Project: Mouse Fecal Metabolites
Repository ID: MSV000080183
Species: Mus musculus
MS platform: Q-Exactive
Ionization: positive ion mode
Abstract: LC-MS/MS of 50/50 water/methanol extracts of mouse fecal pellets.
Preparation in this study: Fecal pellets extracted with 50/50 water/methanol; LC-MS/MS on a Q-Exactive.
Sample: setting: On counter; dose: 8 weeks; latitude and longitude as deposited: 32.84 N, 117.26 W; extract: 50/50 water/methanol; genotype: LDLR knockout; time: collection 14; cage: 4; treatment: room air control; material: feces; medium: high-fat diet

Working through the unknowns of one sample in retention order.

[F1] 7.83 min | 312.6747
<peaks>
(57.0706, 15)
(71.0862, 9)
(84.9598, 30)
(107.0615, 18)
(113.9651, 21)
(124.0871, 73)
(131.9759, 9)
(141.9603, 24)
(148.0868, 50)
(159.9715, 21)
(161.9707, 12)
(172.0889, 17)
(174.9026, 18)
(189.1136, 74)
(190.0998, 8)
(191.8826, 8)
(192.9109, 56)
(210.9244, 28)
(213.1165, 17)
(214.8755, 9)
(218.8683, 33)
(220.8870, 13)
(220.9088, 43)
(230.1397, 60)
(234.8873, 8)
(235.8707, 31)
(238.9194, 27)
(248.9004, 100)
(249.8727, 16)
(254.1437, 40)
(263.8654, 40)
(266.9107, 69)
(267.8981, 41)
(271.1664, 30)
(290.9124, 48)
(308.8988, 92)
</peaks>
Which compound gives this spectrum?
Likely inorganic or metal-containing ion. This scan alone may not settle the call.

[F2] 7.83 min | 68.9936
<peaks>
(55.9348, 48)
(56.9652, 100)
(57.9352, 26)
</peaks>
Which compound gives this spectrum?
Likely inorganic or metal-containing ion.

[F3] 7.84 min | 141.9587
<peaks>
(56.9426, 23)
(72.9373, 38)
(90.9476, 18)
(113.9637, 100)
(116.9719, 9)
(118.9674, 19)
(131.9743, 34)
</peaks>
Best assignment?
Likely inorganic or metal-containing ion.
